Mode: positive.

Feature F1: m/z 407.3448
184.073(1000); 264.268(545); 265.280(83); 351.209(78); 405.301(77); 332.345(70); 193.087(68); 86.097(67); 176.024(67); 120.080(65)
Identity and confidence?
Low-mass fragments fit 120.080 C8H10N+. Formula: undetermined. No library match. It comes off at 9.4 min.

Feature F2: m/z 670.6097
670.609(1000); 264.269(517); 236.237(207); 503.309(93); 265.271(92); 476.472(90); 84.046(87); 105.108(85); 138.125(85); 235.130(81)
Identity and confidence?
Ion formula probably C44H80NO3+. This scan alone may not settle the call. It comes off at 10.3 min.

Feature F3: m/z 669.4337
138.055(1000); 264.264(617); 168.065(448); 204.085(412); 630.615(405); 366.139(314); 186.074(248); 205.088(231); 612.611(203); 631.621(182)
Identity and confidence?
Low-mass fragments fit 168.065 C8H10NO3+, 138.055 C7H8NO2+. Formula: undetermined. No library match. It comes off at 8.4 min.

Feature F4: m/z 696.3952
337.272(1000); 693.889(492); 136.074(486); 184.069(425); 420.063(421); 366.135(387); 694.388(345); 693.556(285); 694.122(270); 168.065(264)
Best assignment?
Formula: undetermined. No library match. It comes off at 13.4 min.

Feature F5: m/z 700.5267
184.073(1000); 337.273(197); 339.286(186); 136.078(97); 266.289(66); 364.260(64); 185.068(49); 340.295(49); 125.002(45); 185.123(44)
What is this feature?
Ion formula probably C39H75NO7P+. Likely class: Glycerophospholipids. (p = 0.82). It comes off at 6.0 min.
Assigned peaks: 337.273 = C21H37O3+ | 364.260 = C18H39NO4P+

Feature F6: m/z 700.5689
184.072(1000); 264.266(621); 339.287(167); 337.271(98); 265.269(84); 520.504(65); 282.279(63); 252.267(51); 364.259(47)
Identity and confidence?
Candidate ion formulas, none certain: C38H79NNaO8+ 0.12. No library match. It comes off at 11.2 min.

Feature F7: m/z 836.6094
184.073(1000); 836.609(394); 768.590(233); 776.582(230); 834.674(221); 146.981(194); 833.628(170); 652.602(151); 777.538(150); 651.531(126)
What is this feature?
Ion formula probably C46H88NNaO8P+. This scan alone may not settle the call. (p = 0.69). It comes off at 12.5 min.
Assigned peaks: 146.981 = C2H5NaO4P+ | 652.602 = C44H78NO2+ loss of C2H10NaO6P | 768.590 = C44H83NO7P+ loss of C2H5NaO | 777.538 = C43H79NaO8P+ loss of C3H9N | 836.609 = precursor

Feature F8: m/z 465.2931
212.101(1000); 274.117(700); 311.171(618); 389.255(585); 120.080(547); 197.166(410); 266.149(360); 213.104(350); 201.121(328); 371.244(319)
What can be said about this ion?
Low-mass fragments fit 120.080 C8H10N+. Possible markers: 120.080 (phenylalanine immonium). Formula: undetermined. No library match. It comes off at 4.1 min.

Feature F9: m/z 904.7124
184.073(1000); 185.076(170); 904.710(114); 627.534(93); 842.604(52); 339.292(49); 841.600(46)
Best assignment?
C54H99NO7P+; most likely C54H98NO7P as [M+H]+. No structure assigned. Likely class: Glycerophospholipids. (p = 0.84). It comes off at 8.2 min.
Assigned peaks: 627.534 = C41H71O4+

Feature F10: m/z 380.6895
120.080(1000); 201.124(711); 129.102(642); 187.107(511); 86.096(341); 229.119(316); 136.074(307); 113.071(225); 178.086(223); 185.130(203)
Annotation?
Low-mass fragments fit 129.102 C6H13N2O+, 113.071 C5H9N2O+, 86.096 C5H12N+. Possible markers: 86.096 (leucine or isoleucine immonium). Formula: undetermined. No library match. It comes off at 3.4 min.

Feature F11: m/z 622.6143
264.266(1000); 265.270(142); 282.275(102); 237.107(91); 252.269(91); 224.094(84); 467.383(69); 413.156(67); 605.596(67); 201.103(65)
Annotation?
The ion is C40H80NO3+. This scan alone may not settle the call. It comes off at 10.6 min.

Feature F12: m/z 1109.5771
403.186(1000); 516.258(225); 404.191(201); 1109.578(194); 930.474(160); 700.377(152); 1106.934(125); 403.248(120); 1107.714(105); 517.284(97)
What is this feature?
C59H85N2O18+; most likely C59H84N2O18 as [M+H]+. No structure assigned. (p = 0.88). It comes off at 5.5 min.
Structure candidates, most likely first: Candicidin, CC1C=CC=CC=CC=CC=CC=CC=CC(OC2OC(C)C(O)C(N)C2O)CC(O)C(C(=O)O)C(O)CC(=O)CC(O)CC(O)CC(O)CC(=O)CCCC(=O)CC(=O)OC1C(C)CC(C)C(O)CC(=O)c1ccc(N)cc1 as [M+H]+, p=46% | CC1C=CC=CC=CC=CC=CC=CC=CC(OC2OC(C)C(O)C(O)C2N)CC(O)C(C(=O)O)C(O)CC(=O)CC(O)CC(O)CC(O)CC(=O)CCCC(=O)CC(=O)OC1C(C)CC(C)C(O)CC(=O)c1ccc(N)cc1 as [M+H]+, p=7% | CC1C=CC=CC=CC=CC=CC=CC=CC(OC2OC(C)C(O)C(=O)C2O)CC(O)C(C(=O)O)C(O)CC(=O)CC(O)CC(O)CCCC(=O)CCCC(=O)CC(=O)OC1C(C)CC(C)C(O)CC(=O)c1ccc(N)cc1 as [M+NH4]+, p=7% | CC1C=CC=CC=CC=CC=CC=CC=CC(OC2OC(C)C(O)C(N)C2O)CC2OC(O)(CC(O)CC(O)CC(O)CC(=O)CCCC(=O)CC(=O)OC1C(C)CC(C)C(O)CC(=O)c1ccc(N)cc1)CC(O)C2C(=O)O as [M+H]+, p=4% | CC1C=CC=CC=CC=CC=CC=CC=CC(OC2OC(C)C(O)C(O)C2=O)CC(O)C(C(=O)O)C(O)CC(=O)CC(O)CC(O)CCCC(=O)CCCC(=O)CC(=O)OC1C(C)CC(C)C(O)CC(=O)c1ccc(N)cc1 as [M+NH4]+, p=4% | something else, p=32%
Assigned peaks: 403.186 = C21H27N2O6+ | 403.248 = C24H35O5+ | 516.258 = C28H38NO8+ | 700.377 = C34H56N2O13+• | 1109.578 = precursor

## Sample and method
Sample origin: Homo sapiens
MS platform: maXis
Study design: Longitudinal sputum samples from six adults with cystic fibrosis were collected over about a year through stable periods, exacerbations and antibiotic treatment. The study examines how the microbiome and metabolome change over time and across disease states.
Material: sputum
Clinical group: cystic fibrosis
Method: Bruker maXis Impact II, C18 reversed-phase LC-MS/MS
Extract: ethyl acetate and methanol
Dataset: Longitudinal CF Sputum Samples
Keywords: Cystic Fibrosis
